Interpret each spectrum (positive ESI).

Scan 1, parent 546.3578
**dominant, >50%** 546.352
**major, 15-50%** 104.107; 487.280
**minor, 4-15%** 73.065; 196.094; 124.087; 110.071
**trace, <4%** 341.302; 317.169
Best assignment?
Tentatively the lipid LPC 18:0 (C26H54NO7P, [M+Na]+). (p = 0.59). Retention 4.2 min.
Peak assignments: m/z 546.352 C26H54NNaO7P+ (precursor); m/z 487.280 C23H45NaO7P+; m/z 196.094 C8H15NNaO3+; m/z 104.107 C5H14NO+; m/z 73.065 C4H9O+

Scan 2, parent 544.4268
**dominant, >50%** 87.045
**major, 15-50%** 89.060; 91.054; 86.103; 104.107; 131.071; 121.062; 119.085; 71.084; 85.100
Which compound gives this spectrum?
Fragments with one fitting formula: 119.085 C9H11+, 104.107 C5H14NO+, 91.054 C7H7+, 89.060 C4H9O2+, 87.045 C4H7O2+, 85.100 C6H13+, 71.084 C5H11+. Commonly read as 104.107 (choline), 91.054 (benzyl or tropylium), 89.060 (polyethylene glycol unit), though other structures fit. No confident formula. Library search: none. Retention 3.9 min.

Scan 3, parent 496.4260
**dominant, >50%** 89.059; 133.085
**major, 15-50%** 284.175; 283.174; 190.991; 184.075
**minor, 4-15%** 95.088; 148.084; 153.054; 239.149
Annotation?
Best ion formula, uncertain: C26H58NO7+. (p = 0.69). Retention 3.9 min.
Chance of each structure for C26H54O7 [M+NH4]+: 0.27 3,6,9,12,15,18-Hexaoxadotriacontan-1-ol, CCCCCCCCCCCCCCOCCOCCOCCOCCOCCOCCO; 0.06 CCCCCCCCCCCCC(C)OCCOCCOCCOCCOCCOCCO (in silico); 0.67 not listed
Peak assignments: m/z 283.174 C12H27O7+; m/z 239.149 C10H23O6+; m/z 153.054 C8H9O3+

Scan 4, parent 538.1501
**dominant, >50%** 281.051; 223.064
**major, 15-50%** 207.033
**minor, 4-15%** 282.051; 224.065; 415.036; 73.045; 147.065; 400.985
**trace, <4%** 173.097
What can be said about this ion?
Reads as siloxane background ion. (p = 0.95). Retention 5.1 min.

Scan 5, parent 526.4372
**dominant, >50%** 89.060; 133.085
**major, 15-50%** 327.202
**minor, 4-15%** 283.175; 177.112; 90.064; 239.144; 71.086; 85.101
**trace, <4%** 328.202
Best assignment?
Ion C27H60NO8+, likely [M+NH4]+ of C27H56O8; structure open. Likely class: Organooxygen compounds. (p = 0.89). Retention 3.6 min.
Chance of each structure for C27H56O8 [M+NH4]+: 0.12 CCCCCCCCCCCCCOCCOCCOCCOCCOCCOCCOCCO; 0.06 CCCCCCCCCCCC(C)OCCOCCOCCOCCOCCOCCOCCO (in silico); 0.82 not listed
Peak assignments: m/z 327.202 C14H31O8+; m/z 283.175 C12H27O7+; m/z 85.101 C6H13+; m/z 71.086 C5H11+

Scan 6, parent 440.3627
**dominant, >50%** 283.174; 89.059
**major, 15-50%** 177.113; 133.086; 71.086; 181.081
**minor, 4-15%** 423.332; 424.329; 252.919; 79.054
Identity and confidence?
[M+NH4]+ of C22H46O7; a weak lead is CCCCCCCCCCOCCOCCOCCOCCOCCOCCO or something close to it. Likely class: Organooxygen compounds. (p = 0.50). Retention 4.0 min.
Chance of each structure for C22H46O7 [M+NH4]+: 0.42 CCCCCCCCCCOCCOCCOCCOCCOCCOCCO; 0.05 CCCCCCCCC(C)OCCOCCOCCOCCOCCOCCO (in silico); 0.05 CCCCCC(CCC)COCCOCCOCCOCCOCCOCCO; 0.48 not listed
Peak assignments: m/z 424.329 C21H46NO7+; m/z 423.332 C22H47O7+; m/z 283.174 C12H27O7+; m/z 177.113 C8H17O4+; m/z 133.086 C6H13O3+; m/z 89.059 C4H9O2+; m/z 79.054 C6H7+; m/z 71.086 C5H11+

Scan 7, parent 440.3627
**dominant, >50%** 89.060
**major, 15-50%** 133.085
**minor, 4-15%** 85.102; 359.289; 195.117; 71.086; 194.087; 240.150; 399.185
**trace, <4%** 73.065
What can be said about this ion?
[M+NH4]+ of C22H46O7; a weak lead is CCCCCCCCCCOCCOCCOCCOCCOCCOCCO or something close to it. Likely class: Organooxygen compounds. (p = 0.51). Retention 4.6 min.
Chance of each structure for C22H46O7 [M+NH4]+: 0.30 CCCCCCCCCCOCCOCCOCCOCCOCCOCCO; 0.70 not listed
Peak assignments: m/z 89.060 C4H9O2+; m/z 85.102 C6H13+; m/z 71.086 C5H11+

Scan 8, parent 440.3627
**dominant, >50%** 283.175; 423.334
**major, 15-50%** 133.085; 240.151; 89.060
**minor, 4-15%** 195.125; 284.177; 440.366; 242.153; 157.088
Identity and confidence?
[M+NH4]+ of C22H46O7; a weak lead is CCCCCCCCCCOCCOCCOCCOCCOCCOCCO or something close to it. Likely class: Organooxygen compounds. (p = 0.50). Retention 3.8 min.
Chance of each structure for C22H46O7 [M+NH4]+: 0.42 CCCCCCCCCCOCCOCCOCCOCCOCCOCCO; 0.05 CCCCCCCCC(C)OCCOCCOCCOCCOCCOCCO (in silico); 0.05 CCCCCC(CCC)COCCOCCOCCOCCOCCOCCO; 0.48 not listed
Peak assignments: m/z 423.334 C22H47O7+; m/z 283.175 C12H27O7+; m/z 195.125 C11H17NO2+•; m/z 133.085 C6H13O3+; m/z 89.060 C4H9O2+

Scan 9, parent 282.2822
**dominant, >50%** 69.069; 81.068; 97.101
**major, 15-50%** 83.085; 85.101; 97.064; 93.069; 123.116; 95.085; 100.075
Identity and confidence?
Tentatively the lipid FA 18:1 amide (C18H35NO, [M+H]+). (p = 0.58). Retention 4.2 min.
Peak assignments: m/z 123.116 C9H15+; m/z 100.075 C5H10NO+; m/z 97.101 C7H13+; m/z 95.085 C7H11+; m/z 93.069 C7H9+; m/z 85.101 C6H13+; m/z 83.085 C6H11+; m/z 69.069 C5H9+

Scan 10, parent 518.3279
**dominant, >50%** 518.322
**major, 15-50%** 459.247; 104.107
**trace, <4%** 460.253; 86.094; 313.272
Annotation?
Probably LPC 16:0, C24H50NO7P, as [M+Na]+. (p = 0.72). Retention 3.6 min.
Peak assignments: m/z 518.322 C24H50NNaO7P+ (precursor); m/z 459.247 C21H41NaO7P+; m/z 104.107 C5H14NO+

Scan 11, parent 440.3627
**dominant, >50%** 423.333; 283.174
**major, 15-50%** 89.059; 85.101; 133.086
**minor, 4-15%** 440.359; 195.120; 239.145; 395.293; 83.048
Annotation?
[M+NH4]+ of C22H46O7; a weak lead is CCCCCCCCCCOCCOCCOCCOCCOCCOCCO or something close to it. Likely class: Organooxygen compounds. (p = 0.52). Retention 4.3 min.
Chance of each structure for C22H46O7 [M+NH4]+: 0.35 CCCCCCCCCCOCCOCCOCCOCCOCCOCCO; 0.05 CC(C)CCCCCCCOCCOCCOCCOCCOCCOCCO; 0.03 CCCCCC(CCC)COCCOCCOCCOCCOCCOCCO; 0.57 not listed
Peak assignments: m/z 440.359 C22H50NO7+ (precursor); m/z 423.333 C22H47O7+; m/z 283.174 C12H27O7+; m/z 133.086 C6H13O3+; m/z 89.059 C4H9O2+; m/z 85.101 C6H13+

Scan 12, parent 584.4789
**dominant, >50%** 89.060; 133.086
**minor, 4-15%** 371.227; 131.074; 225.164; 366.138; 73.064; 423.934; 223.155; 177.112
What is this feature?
Ion C30H66NO9+, likely [M+NH4]+ of C30H62O9; structure open. Likely class: Organooxygen compounds. (p = 0.86). Retention 3.8 min.
Chance of each structure for C30H62O9 [M+NH4]+: 0.52 CCCCCCCCCCCCCCOCCOCCOCCOCCOCCOCCOCCOCCO; 0.48 not listed
Peak assignments: m/z 371.227 C16H35O9+; m/z 225.164 C17H21+; m/z 177.112 C8H17O4+; m/z 133.086 C6H13O3+; m/z 89.060 C4H9O2+; m/z 73.064 C4H9O+

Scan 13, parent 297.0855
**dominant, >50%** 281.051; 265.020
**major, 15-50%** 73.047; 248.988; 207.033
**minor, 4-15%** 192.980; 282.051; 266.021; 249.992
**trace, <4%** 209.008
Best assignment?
Reads as siloxane background ion. (p = 0.95). Retention 3.6 min.

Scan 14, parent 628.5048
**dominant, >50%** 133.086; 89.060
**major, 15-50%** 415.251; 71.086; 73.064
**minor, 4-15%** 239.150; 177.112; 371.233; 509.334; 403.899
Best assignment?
[M+NH4]+ of C32H66O10; a weak lead is CCCCCCCCCCCCCCOCCOCCOCCOCCOCCOCCOCCOCCOCCO or something close to it. Likely class: Organooxygen compounds. (p = 0.51). Retention 3.8 min.
Chance of each structure for C32H66O10 [M+NH4]+: 0.43 CCCCCCCCCCCCCCOCCOCCOCCOCCOCCOCCOCCOCCOCCO; 0.57 not listed
Peak assignments: m/z 415.251 C18H39O10+; m/z 239.150 C10H23O6+; m/z 177.112 C8H17O4+; m/z 133.086 C6H13O3+; m/z 89.060 C4H9O2+; m/z 73.064 C4H9O+; m/z 71.086 C5H11+

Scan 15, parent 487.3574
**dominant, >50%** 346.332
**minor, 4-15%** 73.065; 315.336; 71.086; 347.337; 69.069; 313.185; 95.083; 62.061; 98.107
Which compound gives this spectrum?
Formula candidates: C29H47N2O4+ (score 0.87, explains 61%). If C29H47N2O4+: main product ions: 73.065 C4H9O+, 71.086 C5H11+, 69.069 C5H9+. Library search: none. Retention 3.9 min.

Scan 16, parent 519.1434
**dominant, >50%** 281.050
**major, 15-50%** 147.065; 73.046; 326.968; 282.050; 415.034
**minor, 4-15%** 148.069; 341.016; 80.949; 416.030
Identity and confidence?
Reads as siloxane background ion. (p = 0.95). Retention 4.0 min.

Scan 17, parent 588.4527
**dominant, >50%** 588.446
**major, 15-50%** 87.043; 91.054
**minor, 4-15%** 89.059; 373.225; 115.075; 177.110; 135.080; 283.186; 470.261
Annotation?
Best ion formula, uncertain: C32H62NO8+. This scan alone may not settle the call. Retention 3.8 min.

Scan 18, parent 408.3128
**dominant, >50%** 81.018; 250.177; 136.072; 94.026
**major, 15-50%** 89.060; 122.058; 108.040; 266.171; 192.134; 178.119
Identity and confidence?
Fragments with one fitting formula: 89.060 C4H9O2+. Commonly read as 89.060 (polyethylene glycol unit), though other structures fit. No confident formula. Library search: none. Retention 4.5 min.

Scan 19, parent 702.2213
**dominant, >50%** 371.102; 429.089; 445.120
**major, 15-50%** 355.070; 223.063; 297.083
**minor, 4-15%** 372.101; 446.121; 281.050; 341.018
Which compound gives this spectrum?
Reads as siloxane background ion. (p = 0.95). Retention 5.0 min.

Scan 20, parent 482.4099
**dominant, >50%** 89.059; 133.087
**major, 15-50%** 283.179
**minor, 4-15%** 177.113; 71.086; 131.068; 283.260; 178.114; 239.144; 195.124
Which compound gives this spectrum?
Ion C25H56NO7+, likely [M+NH4]+ of C25H52O7; structure open. Likely class: Organooxygen compounds. (p = 0.87). Retention 3.7 min.
Chance of each structure for C25H52O7 [M+NH4]+: 0.15 CCCCCCCCCCCCCOCCOCCOCCOCCOCCOCCO; 0.08 CCCCCCCCCCCC(C)OCCOCCOCCOCCOCCOCCO (in silico); 0.77 not listed
Peak assignments: m/z 195.124 C8H19O5+; m/z 71.086 C5H11+

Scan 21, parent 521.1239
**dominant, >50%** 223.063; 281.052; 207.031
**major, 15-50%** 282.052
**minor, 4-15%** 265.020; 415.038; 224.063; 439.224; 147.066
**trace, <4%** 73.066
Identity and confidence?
Reads as siloxane background ion. (p = 0.95). Retention 5.0 min.

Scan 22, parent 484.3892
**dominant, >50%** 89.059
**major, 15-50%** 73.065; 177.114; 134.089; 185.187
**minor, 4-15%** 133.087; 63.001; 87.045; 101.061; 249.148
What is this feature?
Best ion formula, uncertain: C24H54NO8+. (p = 0.71). Retention 4.8 min.
Peak assignments: m/z 249.148 C15H21O3+; m/z 177.114 C11H15NO+•; m/z 89.059 C4H9O2+; m/z 87.045 C4H7O2+; m/z 73.065 C4H9O+

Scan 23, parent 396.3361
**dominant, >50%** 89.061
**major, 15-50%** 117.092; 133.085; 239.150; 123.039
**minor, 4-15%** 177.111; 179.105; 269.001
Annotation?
Best ion formula, uncertain: C20H46NO6+. (p = 0.55). Retention 3.8 min.
Chance of each structure for C20H42O6 [M+NH4]+: 0.39 2-[2-[2-[2-(2-decoxyethoxy)ethoxy]ethoxy]ethoxy]ethanol, CCCCCCCCCCOCCOCCOCCOCCOCCO; 0.61 not listed
Peak assignments: m/z 239.150 C10H23O6+; m/z 179.105 C11H15O2+; m/z 177.111 C8H17O4+; m/z 133.085 C6H13O3+; m/z 89.061 C4H9O2+

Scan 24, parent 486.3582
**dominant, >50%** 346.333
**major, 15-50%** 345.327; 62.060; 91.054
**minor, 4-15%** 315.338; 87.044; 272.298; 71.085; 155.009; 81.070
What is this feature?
Fragments with one fitting formula: 91.054 C7H7+, 87.044 C4H7O2+, 62.060 C2H8NO+. Commonly read as 91.054 (benzyl or tropylium), though other structures fit. Formula candidates: C25H48N3O6+ (score 0.12, explains 79%). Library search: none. Retention 3.8 min.

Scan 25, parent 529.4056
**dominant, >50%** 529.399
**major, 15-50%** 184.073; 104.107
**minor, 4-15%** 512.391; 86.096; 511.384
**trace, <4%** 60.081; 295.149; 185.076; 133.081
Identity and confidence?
Fragments with one fitting formula: 104.107 C5H14NO+, 86.096 C5H12N+, 60.081 C3H10N+. Commonly read as 104.107 (choline), though other structures fit. No confident formula. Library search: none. Retention 3.7 min.

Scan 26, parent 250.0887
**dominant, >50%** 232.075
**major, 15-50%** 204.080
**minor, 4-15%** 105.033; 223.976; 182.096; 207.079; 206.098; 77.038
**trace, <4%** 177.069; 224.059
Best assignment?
[M+H]+ of C16H11NO2; best candidate, uncertain: 2-Cyano-3,3-diphenylacrylic acid, N#CC(C(=O)O)=C(c1ccccc1)c1ccccc1. (p = 0.66). Retention 3.6 min.
Chance of each structure for C16H11NO2 [M+H]+: 0.66 2-Cyano-3,3-diphenylacrylic acid, N#CC(C(=O)O)=C(c1ccccc1)c1ccccc1; 0.34 not listed
Peak assignments: m/z 232.075 C16H10NO+; m/z 204.080 C15H10N+; m/z 105.033 C7H5O+; m/z 77.038 C6H5+

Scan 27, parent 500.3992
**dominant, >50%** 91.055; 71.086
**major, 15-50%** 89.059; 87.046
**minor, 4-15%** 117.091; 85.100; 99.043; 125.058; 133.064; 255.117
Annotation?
Fragments with one fitting formula: 117.091 C6H13O2+, 91.055 C7H7+, 89.059 C4H9O2+, 85.100 C6H13+, 71.086 C5H11+. Commonly read as 91.055 (benzyl or tropylium), 89.059 (polyethylene glycol unit), though other structures fit. No confident formula. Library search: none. Retention 4.1 min.

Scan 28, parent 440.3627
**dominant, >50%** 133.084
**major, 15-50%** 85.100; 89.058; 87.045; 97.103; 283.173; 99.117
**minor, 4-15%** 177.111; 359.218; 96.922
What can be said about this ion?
The ion is C22H50NO7+. This scan alone may not settle the call. Some main peaks are unassigned, so the spectrum may be mixed. Retention 4.9 min.

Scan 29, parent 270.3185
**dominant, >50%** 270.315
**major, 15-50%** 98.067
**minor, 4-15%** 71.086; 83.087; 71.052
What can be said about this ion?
The ion is C18H40N+. Retention 4.7 min.

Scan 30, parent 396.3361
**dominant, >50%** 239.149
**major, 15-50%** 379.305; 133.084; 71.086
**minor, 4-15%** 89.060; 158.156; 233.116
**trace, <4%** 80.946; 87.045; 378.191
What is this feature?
[M+NH4]+ of C20H42O6; a weak lead is 2-[2-[2-[2-(2-decoxyethoxy)ethoxy]ethoxy]ethoxy]ethanol, CCCCCCCCCCOCCOCCOCCOCCOCCO or something close to it. Likely class: Organooxygen compounds. (p = 0.52). Retention 4.6 min.
Chance of each structure for C20H42O6 [M+NH4]+: 0.33 2-[2-[2-[2-(2-decoxyethoxy)ethoxy]ethoxy]ethoxy]ethanol, CCCCCCCCCCOCCOCCOCCOCCOCCO; 0.06 CCCCC(C)CCCCOCCOCCOCCOCCOCCO; 0.04 CCCCCC(CCC)COCCOCCOCCOCCOCCO; 0.57 not listed
Peak assignments: m/z 379.305 C20H43O6+; m/z 239.149 C10H23O6+; m/z 89.060 C4H9O2+; m/z 71.086 C5H11+

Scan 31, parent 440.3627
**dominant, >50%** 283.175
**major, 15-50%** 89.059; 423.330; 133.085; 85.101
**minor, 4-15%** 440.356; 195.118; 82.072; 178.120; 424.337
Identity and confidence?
[M+NH4]+ of C22H46O7; a weak lead is CCCCCCCCCCOCCOCCOCCOCCOCCOCCO or something close to it. Likely class: Organooxygen compounds. (p = 0.51). Retention 4.9 min.
Chance of each structure for C22H46O7 [M+NH4]+: 0.42 CCCCCCCCCCOCCOCCOCCOCCOCCOCCO; 0.05 CCCCCCCCC(C)OCCOCCOCCOCCOCCOCCO (in silico); 0.05 CCCCCC(CCC)COCCOCCOCCOCCOCCOCCO; 0.48 not listed
Peak assignments: m/z 440.356 C22H50NO7+ (precursor); m/z 423.330 C22H47O7+; m/z 283.175 C12H27O7+; m/z 133.085 C6H13O3+; m/z 89.059 C4H9O2+; m/z 85.101 C6H13+

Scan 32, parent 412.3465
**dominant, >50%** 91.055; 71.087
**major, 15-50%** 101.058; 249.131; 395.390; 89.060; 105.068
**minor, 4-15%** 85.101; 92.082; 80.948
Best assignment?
Best ion formula, uncertain: C24H46NO4+. This scan alone may not settle the call. Retention 4.4 min.

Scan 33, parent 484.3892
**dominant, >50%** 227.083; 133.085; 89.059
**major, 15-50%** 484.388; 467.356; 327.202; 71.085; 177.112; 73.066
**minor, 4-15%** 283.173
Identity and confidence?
The ion is C24H54NO8+. Likely class: Organooxygen compounds. (p = 1.00). Retention 4.8 min.
Peak assignments: m/z 484.388 C24H54NO8+ (precursor); m/z 467.356 C24H51O8+; m/z 327.202 C14H31O8+; m/z 177.112 C8H17O4+; m/z 133.085 C6H13O3+; m/z 89.059 C4H9O2+; m/z 71.085 C5H11+

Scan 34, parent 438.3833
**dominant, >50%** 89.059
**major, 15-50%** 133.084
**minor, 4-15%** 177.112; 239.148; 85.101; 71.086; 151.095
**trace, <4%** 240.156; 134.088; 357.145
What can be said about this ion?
Ion C23H52NO6+, likely [M+NH4]+ of C23H48O6; structure open. Likely class: Organooxygen compounds. (p = 0.88). Retention 3.7 min.
Chance of each structure for C23H48O6 [M+NH4]+: 0.13 2-[2-[2-[2-(2-tridecoxyethoxy)ethoxy]ethoxy]ethoxy]ethanol, CCCCCCCCCCCCCOCCOCCOCCOCCOCCO; 0.08 CCCCCCCCCCCC(C)OCCOCCOCCOCCOCCO (in silico); 0.03 CCCCCCCC(CCCCC)OCCOCCOCCOCCOCCO; 0.76 not listed
Peak assignments: m/z 239.148 C10H23O6+; m/z 85.101 C6H13+; m/z 71.086 C5H11+

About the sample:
Mass spectrometer: 6560 Q-TOF LC/MS
Preparation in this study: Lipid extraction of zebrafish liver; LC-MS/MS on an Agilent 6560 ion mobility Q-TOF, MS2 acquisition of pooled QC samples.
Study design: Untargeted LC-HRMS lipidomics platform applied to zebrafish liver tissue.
Run type: pooled QC
Project: Lipidomics of zebrafish liver tissues
Keywords: lipidomics
